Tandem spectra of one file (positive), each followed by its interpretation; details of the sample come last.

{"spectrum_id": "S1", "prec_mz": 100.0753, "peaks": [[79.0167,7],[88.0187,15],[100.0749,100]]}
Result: Best ion formula, uncertain: C5H10NO+. A better scan would help confirm this. tR 1.4 min.

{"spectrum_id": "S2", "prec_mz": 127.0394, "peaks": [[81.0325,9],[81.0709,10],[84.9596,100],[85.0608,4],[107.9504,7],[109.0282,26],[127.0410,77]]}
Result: Neutral losses: H2O to 109.0282. tR 1.4 min.

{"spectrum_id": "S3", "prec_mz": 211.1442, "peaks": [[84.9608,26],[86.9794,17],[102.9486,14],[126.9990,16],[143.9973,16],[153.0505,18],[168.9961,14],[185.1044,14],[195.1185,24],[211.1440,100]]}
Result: Best ion formula, uncertain: C11H19N2O2+. Much of the strong signal is not assigned to this ion. tR 1.3 min.

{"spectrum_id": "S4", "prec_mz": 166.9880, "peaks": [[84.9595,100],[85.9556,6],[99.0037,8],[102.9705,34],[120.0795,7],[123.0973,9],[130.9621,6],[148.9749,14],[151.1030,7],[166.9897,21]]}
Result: Likely inorganic or metal-containing ion. tR 1.6 min.

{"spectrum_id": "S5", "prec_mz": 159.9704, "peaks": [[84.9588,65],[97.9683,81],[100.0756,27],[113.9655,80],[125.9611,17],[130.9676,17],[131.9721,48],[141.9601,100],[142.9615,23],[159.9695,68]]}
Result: Best ion formula, uncertain: C4H2NO4S+. tR 1.7 min.

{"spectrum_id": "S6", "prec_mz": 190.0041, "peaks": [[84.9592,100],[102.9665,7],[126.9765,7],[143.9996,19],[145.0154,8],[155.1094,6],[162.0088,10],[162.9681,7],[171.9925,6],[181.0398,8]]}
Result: Likely inorganic or metal-containing ion. A better scan would help confirm this. tR 1.8 min.

{"spectrum_id": "S7", "prec_mz": 282.0770, "peaks": [[81.0699,10],[150.0310,11,"C8H6O3+•"],[153.9600,10],[174.0261,13],[182.0637,100],[184.0435,11],[194.0599,24,"C13H8NO+ (C3H4O3 lost)"],[210.0928,81,"C14H12NO+ (C2O3 lost)"],[238.0870,48,"C15H12NO2+ (CO2 lost)"],[282.0781,83,"precursor"]]}
Result: Likely formula C16H11NO4 ([M+H]+, ion C16H12NO4+). A better scan would help confirm this. tR 1.5 min.

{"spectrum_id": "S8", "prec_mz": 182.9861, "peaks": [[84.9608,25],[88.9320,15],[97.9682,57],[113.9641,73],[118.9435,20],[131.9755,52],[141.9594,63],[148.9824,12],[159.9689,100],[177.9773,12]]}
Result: Likely inorganic or metal-containing ion. tR 1.6 min.

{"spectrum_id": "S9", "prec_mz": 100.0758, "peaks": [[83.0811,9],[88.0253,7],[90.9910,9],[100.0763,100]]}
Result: Best ion formula, uncertain: C5H10NO+. tR 1.4 min.

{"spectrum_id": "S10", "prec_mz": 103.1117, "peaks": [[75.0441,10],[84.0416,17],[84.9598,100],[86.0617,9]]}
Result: Likely formula C6H14O ([M+H]+, ion C6H15O+). Much of the strong signal is not assigned to this ion. tR 1.8 min.

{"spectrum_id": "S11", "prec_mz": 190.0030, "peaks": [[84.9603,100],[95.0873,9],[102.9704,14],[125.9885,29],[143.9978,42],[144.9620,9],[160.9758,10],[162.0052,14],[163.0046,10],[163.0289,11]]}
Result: Likely inorganic or metal-containing ion. A better scan would help confirm this. tR 1.3 min.

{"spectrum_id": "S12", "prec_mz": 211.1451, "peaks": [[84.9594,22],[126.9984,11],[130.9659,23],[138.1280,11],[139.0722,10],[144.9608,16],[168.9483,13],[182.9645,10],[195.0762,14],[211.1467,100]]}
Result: Unknown. tR 1.6 min.

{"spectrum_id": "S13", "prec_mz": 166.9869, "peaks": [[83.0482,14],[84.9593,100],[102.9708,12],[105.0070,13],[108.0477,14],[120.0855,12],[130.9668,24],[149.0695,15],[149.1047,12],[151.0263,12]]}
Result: Likely inorganic or metal-containing ion. A better scan would help confirm this. tR 1.8 min.

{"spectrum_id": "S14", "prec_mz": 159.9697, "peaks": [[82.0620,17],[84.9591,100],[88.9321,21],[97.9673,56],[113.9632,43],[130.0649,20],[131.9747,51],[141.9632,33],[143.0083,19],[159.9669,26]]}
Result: Best ion formula, uncertain: C4H2NO4S+. A better scan would help confirm this. Much of the strong signal is not assigned to this ion. tR 1.6 min.

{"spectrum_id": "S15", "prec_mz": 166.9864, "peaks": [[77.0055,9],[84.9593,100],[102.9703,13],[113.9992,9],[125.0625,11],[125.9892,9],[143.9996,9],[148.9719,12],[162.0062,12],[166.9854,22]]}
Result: Likely inorganic or metal-containing ion. A better scan would help confirm this. tR 1.6 min.

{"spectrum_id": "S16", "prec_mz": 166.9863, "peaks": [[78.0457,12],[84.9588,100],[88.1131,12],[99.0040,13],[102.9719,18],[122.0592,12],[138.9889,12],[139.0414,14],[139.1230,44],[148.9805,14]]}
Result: Likely inorganic or metal-containing ion. A better scan would help confirm this. tR 1.6 min.

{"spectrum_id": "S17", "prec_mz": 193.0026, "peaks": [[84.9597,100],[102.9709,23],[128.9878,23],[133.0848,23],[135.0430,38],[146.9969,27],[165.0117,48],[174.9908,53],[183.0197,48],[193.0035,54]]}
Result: Neutral losses: H2O to 174.9908, CH2O2 to 146.9969. tR 1.3 min.

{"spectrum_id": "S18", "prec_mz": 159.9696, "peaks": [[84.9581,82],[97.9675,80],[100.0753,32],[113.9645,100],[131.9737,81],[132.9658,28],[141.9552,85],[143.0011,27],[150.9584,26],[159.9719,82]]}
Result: Neutral losses: CO to 131.9737, CH2O2 to 113.9645. tR 1.7 min.

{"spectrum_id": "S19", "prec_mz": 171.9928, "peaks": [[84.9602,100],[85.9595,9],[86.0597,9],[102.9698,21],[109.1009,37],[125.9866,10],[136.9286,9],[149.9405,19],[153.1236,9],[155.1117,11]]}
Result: Neutral losses: CH2O2 to 125.9866. tR 1.8 min.

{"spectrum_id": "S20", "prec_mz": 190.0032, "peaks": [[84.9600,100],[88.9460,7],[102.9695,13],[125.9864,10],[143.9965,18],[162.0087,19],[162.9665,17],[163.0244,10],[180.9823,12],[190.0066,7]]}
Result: Likely inorganic or metal-containing ion. A better scan would help confirm this. tR 1.9 min.

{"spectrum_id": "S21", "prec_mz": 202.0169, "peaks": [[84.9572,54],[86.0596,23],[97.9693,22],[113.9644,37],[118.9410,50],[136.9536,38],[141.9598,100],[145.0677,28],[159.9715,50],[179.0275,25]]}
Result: No annotation. tR 1.4 min.

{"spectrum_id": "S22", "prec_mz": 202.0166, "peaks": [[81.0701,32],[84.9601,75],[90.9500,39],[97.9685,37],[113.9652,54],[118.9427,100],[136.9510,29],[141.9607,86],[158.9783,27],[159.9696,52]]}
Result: Neutral losses: C3H6 to 159.9696. tR 1.4 min.

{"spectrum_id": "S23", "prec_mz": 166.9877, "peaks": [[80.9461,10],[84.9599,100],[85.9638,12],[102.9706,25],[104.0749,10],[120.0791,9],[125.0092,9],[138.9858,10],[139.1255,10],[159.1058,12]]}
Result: Likely inorganic or metal-containing ion. A better scan would help confirm this. tR 1.5 min.

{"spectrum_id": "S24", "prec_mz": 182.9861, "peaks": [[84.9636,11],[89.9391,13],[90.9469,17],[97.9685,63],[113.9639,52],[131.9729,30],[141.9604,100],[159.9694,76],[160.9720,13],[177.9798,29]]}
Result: Likely inorganic or metal-containing ion. tR 1.7 min.

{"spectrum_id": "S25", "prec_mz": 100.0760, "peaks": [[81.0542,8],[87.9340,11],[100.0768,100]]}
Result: Best ion formula, uncertain: C5H10NO+. A better scan would help confirm this. tR 1.5 min.

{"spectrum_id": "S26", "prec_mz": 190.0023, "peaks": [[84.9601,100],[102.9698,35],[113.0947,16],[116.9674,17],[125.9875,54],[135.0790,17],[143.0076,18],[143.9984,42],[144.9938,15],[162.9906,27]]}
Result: Likely inorganic or metal-containing ion. A better scan would help confirm this. tR 1.9 min.

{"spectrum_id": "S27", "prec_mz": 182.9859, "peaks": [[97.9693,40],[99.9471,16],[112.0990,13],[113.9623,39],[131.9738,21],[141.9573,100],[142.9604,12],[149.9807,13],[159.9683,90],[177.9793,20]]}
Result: Likely inorganic or metal-containing ion. tR 1.6 min.

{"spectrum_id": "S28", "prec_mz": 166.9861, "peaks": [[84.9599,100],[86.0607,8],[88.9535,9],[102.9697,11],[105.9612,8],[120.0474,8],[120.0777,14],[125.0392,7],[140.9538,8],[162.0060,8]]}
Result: Likely inorganic or metal-containing ion. A better scan would help confirm this. tR 1.9 min.

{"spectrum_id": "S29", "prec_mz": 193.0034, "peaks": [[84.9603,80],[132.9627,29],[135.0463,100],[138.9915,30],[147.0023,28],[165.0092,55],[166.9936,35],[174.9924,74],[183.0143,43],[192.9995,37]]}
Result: Neutral losses: H2O to 174.9924, CO to 165.0092. tR 1.3 min.

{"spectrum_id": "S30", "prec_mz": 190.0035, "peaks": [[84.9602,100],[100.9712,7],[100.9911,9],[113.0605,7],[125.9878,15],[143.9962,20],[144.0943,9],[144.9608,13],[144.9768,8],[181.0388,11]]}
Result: Likely inorganic or metal-containing ion. A better scan would help confirm this. tR 1.9 min.

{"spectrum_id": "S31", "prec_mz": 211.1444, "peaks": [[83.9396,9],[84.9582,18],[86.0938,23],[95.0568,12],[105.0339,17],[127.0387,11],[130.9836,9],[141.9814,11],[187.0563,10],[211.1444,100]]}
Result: Best ion formula, uncertain: C11H19N2O2+. tR 1.5 min.

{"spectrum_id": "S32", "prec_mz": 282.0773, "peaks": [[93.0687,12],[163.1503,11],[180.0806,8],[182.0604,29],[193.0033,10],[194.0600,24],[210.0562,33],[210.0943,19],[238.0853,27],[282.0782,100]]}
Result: Likely formula C16H11NO4 ([M+H]+, ion C16H12NO4+). tR 1.5 min.

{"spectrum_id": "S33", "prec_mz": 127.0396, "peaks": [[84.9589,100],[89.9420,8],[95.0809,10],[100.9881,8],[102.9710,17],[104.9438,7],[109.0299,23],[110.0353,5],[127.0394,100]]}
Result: Best ion formula, uncertain: C6H7O3+. tR 1.4 min.

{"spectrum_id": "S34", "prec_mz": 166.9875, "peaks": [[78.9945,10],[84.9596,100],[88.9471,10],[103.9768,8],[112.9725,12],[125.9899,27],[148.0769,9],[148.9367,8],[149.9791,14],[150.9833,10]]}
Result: Likely inorganic or metal-containing ion. A better scan would help confirm this. tR 1.9 min.

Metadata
Instrument: maXis
Run type: pooled QC
Title: CMI - UVA Fecal Metabolomics 10.11.2018
